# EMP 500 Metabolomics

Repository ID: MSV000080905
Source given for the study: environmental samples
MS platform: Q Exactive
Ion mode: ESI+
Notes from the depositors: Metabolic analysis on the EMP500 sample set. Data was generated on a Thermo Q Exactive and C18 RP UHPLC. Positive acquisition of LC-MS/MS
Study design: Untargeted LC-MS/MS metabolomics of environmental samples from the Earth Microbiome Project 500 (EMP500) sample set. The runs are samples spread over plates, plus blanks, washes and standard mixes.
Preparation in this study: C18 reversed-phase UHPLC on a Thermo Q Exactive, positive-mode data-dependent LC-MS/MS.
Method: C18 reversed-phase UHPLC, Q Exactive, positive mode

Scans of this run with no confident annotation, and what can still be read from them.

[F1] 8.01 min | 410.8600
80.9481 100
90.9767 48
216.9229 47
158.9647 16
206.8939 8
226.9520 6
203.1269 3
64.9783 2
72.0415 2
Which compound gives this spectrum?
Reads as inorganic or metal-containing ion. Confidence 0.80.

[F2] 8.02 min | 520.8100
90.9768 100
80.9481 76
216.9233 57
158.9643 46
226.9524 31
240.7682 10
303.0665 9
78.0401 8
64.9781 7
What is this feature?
Reads as inorganic or metal-containing ion. Confidence 0.80.

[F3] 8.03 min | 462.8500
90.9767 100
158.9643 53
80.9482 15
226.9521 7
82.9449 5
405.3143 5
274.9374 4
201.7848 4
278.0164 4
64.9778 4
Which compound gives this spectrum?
Likely salt cluster ion: C4H8O10Cl2Na6K+. Confidence 0.87.

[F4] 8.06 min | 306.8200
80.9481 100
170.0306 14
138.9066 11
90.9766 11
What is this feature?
Reads as inorganic or metal-containing ion. Confidence 0.80.

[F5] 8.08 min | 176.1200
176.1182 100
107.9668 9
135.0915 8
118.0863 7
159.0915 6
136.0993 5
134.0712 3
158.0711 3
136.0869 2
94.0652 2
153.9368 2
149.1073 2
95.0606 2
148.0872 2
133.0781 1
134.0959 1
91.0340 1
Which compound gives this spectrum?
Best ion formula, uncertain: C10H14N3+. Confidence 0.84.
Fragment ions: 94.0652 C6H8N+ (C4H6N2 lost); 95.0606 C5H7N2+ (C5H7N lost); 134.0712 C7H8N3+ (C3H6 lost); 134.0959 C9H12N+ (CH2N2 lost); 135.0915 C8H11N2+ (C2H3N lost); 136.0869 C7H10N3+ (C3H4 lost); 136.0993 C8H12N2+•; 148.0872 C8H10N3+ (C2H4 lost); 149.1073 C9H13N2+ (HCN lost); 159.0915 C10H11N2+ (NH3 lost); 176.1182 C10H14N3+ (precursor)

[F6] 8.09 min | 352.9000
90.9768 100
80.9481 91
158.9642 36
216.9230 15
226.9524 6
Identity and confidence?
Reads as inorganic or metal-containing ion. Confidence 0.80.

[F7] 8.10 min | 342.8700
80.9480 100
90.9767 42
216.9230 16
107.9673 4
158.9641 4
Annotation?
Reads as inorganic or metal-containing ion. Confidence 0.80.

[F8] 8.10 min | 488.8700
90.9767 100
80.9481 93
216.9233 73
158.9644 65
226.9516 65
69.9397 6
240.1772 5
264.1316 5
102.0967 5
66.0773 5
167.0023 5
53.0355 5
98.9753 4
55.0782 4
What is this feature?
Reads as inorganic or metal-containing ion. Confidence 0.80.

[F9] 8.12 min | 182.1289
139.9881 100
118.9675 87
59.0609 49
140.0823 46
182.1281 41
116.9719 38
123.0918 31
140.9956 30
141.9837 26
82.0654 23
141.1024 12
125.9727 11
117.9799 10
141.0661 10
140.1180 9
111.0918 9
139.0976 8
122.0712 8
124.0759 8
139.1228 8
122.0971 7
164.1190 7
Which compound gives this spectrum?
The ion is C9H16N3O+. This scan alone may not settle the call. Much of the strong signal is not assigned to this ion.

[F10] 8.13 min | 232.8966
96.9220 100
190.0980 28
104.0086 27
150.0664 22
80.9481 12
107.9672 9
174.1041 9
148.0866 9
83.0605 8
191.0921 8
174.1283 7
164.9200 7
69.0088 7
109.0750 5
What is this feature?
Likely salt cluster ion: C2O2ClF3Na2K+. Confidence 0.95.

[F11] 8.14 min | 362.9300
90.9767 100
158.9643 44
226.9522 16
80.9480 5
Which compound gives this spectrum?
Likely salt cluster ion: C2H9O10SNa6+. Confidence 0.97.

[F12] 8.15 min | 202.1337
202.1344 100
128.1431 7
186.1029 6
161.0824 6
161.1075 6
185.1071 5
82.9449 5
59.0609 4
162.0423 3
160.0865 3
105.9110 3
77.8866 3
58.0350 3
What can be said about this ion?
Best ion formula, uncertain: C12H16N3+.

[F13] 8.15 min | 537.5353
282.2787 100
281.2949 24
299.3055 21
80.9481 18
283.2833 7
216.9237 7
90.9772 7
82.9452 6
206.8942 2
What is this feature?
Likely N-[2-(hexadecanoylamino)ethyl]hexadecanamide, CCCCCCCCCCCCCCCC(=O)NCCNC(=O)CCCCCCCCCCCCCCC or a close isomer (C34H68N2O2, [M+H]+). Likely class: Fatty Acyls. Confidence 0.72.
Fragment ions: 281.2949 C18H37N2+; 282.2787 C18H36NO+; 299.3055 C18H39N2O+
Possible structures for C34H68N2O2 [M+H]+ (probability): 72% N-[2-(hexadecanoylamino)ethyl]hexadecanamide, CCCCCCCCCCCCCCCC(=O)NCCNC(=O)CCCCCCCCCCCCCCC; 28% something else

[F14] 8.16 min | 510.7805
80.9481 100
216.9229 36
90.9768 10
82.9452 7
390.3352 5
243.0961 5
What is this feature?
Reads as inorganic or metal-containing ion. Confidence 0.80.

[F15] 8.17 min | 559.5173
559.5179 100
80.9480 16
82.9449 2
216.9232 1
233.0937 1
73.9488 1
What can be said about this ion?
Reads as inorganic or metal-containing ion. This scan alone may not settle the call. Confidence 0.76.

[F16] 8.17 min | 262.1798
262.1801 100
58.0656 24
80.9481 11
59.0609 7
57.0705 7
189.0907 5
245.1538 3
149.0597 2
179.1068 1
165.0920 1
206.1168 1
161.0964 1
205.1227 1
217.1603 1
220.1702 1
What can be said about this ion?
Likely formula C16H23NO2 ([M+H]+, ion C16H24NO2+). This scan alone may not settle the call. Confidence 0.75.
Fragment ions: 57.0705 C4H9+; 58.0656 C3H8N+; 149.0597 C9H9O2+; 165.0920 C10H13O2+ (C6H11N lost); 179.1068 C11H15O2+ (C5H9N lost); 189.0907 C12H13O2+ (C4H11N lost); 245.1538 C16H21O2+ (NH3 lost); 262.1801 C16H24NO2+ (precursor)

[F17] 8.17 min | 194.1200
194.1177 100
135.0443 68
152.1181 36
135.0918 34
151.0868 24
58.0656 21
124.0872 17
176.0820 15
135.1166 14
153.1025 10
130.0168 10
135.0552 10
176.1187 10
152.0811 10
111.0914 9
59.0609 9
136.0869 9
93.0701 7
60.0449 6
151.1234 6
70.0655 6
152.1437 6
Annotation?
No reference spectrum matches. Formula: undetermined. Low-mass fragments fit 60.0449 C2H6NO+, 58.0656 C3H8N+.

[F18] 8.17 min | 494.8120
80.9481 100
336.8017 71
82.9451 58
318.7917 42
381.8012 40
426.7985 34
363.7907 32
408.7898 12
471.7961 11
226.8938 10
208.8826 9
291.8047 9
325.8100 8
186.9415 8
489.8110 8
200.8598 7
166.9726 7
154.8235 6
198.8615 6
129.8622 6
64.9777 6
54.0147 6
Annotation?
Reads as inorganic or metal-containing ion. Confidence 0.80.

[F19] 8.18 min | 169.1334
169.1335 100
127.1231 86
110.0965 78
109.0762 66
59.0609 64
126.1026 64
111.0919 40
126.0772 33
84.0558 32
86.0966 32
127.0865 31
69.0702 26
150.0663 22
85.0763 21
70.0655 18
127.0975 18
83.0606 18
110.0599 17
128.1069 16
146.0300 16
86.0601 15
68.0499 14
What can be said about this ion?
Likely formula C9H16N2O ([M+H]+, ion C9H17N2O+). Confidence 0.82.
Fragment ions: 59.0609 C2H7N2+; 68.0499 C4H6N+; 69.0702 C5H9+; 70.0655 C4H8N+ (C5H9NO lost); 83.0606 C4H7N2+ (C5H10O lost); 85.0763 C4H9N2+ (C5H8O lost); 86.0601 C4H8NO+ (C5H9N lost); 86.0966 C5H12N+ (C4H5NO lost); 109.0762 C6H9N2+ (C3H8O lost); 110.0599 C6H8NO+ (C3H9N lost); 110.0965 C7H12N+ (C2H5NO lost); 111.0919 C6H11N2+ (C3H6O lost); 127.0865 C6H11N2O+ (C3H6 lost); 127.1231 C7H15N2+ (C2H2O lost); 128.1069 C7H14NO+ (C2H3N lost); 169.1335 C9H17N2O+ (precursor)

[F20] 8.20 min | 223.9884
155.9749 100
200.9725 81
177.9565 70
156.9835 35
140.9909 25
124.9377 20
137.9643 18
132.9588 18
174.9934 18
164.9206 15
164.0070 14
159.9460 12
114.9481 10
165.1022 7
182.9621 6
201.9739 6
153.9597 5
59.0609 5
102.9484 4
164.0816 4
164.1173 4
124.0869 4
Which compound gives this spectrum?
Reads as inorganic or metal-containing ion. Confidence 0.80.

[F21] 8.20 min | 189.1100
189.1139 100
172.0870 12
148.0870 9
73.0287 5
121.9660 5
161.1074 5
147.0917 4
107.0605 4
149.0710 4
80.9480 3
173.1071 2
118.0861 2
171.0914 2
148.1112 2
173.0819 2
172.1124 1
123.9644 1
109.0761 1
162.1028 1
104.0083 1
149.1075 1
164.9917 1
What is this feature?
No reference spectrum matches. Formula: undetermined. Low-mass fragments fit 118.0861 C5H12NO2+, 109.0761 C6H9N2+, 107.0605 C6H7N2+.

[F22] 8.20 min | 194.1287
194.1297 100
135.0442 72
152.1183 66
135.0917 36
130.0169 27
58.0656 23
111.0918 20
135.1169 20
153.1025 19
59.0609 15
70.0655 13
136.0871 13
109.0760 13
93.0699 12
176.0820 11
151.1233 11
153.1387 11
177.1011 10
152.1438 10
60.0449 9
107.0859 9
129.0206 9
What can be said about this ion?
Likely formula C10H15N3O ([M+H]+, ion C10H16N3O+). Confidence 0.84.
Fragment ions: 58.0656 C3H8N+; 59.0609 C2H7N2+; 60.0449 C2H6NO+; 70.0655 C4H8N+; 93.0699 C7H9+; 107.0859 C8H11+ (C2H5N3O lost); 109.0760 C6H9N2+ (C4H7NO lost); 111.0918 C6H11N2+ (C4H5NO lost); 135.0917 C8H11N2+ (C2H5NO lost); 136.0871 C7H10N3+ (C3H6O lost); 151.1233 C9H15N2+ (HNCO lost); 152.1183 C8H14N3+ (C2H2O lost); 153.1025 C8H13N2O+ (C2H3N lost); 194.1297 C10H16N3O+ (precursor)
